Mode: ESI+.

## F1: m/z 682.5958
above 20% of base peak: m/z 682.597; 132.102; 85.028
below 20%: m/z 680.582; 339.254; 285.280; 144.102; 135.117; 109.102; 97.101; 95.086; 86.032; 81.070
Ranked ion formulas (unconfirmed): C41H80NO6+ (score 0.79, explains 93%). Under C41H80NO6+: main product ions: 339.254 C20H35O4+, 285.280 C18H37O2+, 135.117 C10H15+, 109.102 C8H13+, 97.101 C7H13+, 95.086 C7H11+, 85.028 C4H5O2+, 81.070 C6H9+. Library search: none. Elutes at 23.2 min.

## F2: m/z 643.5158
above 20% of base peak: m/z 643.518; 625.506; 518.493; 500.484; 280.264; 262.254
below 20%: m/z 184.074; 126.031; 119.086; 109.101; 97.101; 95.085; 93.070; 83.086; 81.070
Ion C36H72N2O5P+, likely [M+H]+ of C36H71N2O5P; structure open. Elutes at 23.7 min.
Chance of each structure for C36H71N2O5P [M+H]+: CCCCCCCCCC=CCCC=CC(O)C(COP(=O)(O)CCN)NC(=O)CCCCCCCCCCCCCCC: 35% | something else: 65%
Peak formulas, by exact mass: 643.518 = C36H72N2O5P+ precursor | 625.506 = C36H70N2O4P+ (H2O lost) | 518.493 = C34H64NO2+ | 500.484 = C34H62NO+ | 280.264 = C18H34NO+ | 262.254 = C18H32N+ | 184.074 = C5H15NO4P+ | 126.031 = C2H9NO3P+ | 119.086 = C9H11+ | 109.101 = C8H13+ | 97.101 = C7H13+ | 95.085 = C7H11+ | 93.070 = C7H9+ | 83.086 = C6H11+ | 81.070 = C6H9+

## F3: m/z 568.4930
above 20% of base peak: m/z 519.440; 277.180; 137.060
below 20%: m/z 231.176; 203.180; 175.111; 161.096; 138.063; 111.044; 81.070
Ranked ion formulas (unconfirmed): C34H66NO5+ (score 0.86, explains 87%). Under C34H66NO5+: main product ions: 519.440 C33H59O4+, 277.180 C17H25O3+, 203.180 C15H23+, 175.111 C12H15O+, 161.096 C11H13O+, 137.060 C8H9O2+, 111.044 C6H7O2+, 81.070 C6H9+. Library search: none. Elutes at 22.1 min.

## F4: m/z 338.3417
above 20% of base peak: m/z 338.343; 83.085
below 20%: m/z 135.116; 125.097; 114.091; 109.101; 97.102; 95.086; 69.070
Ion C22H44NO+, likely [M+H]+ of C22H43NO; structure open. Elutes at 23.1 min.
Peak formulas, by exact mass: 338.343 = C22H44NO+ precursor | 135.116 = C10H15+ | 125.097 = C8H13O+ | 114.091 = C6H12NO+ | 109.101 = C8H13+ | 97.102 = C7H13+ | 95.086 = C7H11+ | 83.085 = C6H11+ | 69.070 = C5H9+

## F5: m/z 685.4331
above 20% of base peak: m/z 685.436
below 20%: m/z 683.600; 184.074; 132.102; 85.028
Composition C42H63NaO4P+; not identified further. This ion alone may not settle the call. Elutes at 22.8 min.

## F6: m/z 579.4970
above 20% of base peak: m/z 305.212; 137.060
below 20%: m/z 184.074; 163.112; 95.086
Ranked ion formulas (unconfirmed): C36H67O5+ (score 0.81, explains 100%). Under C36H67O5+: assigned ions: 305.212 C19H29O3+, 163.112 C11H15O+, 137.060 C8H9O2+, 95.086 C7H11+. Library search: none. Elutes at 23.5 min.

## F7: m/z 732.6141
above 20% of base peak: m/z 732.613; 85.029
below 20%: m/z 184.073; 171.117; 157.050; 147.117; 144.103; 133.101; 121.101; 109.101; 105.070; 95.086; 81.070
Low-mass fragments fit 171.117 C13H15+, 147.117 C11H15+, 133.101 C10H13+, 121.101 C9H13+, 109.101 C8H13+, 105.070 C8H9+, 95.086 C7H11+, 85.029 C4H5O2+, 81.070 C6H9+. No confident formula. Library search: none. Elutes at 23.3 min.

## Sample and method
Source: Orbicella faveolata
Acquired on: impact II
Preparation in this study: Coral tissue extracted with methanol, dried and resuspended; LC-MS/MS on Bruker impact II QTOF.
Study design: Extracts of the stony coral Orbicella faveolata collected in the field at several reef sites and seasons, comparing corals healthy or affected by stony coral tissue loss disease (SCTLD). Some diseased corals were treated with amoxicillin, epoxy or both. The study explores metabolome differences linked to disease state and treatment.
Setting: ECA
Time: Fall
Treatment: amoxicillin and epoxy
Material: coral tissue extract
Health: healthy (SCTLD absent)
Dataset: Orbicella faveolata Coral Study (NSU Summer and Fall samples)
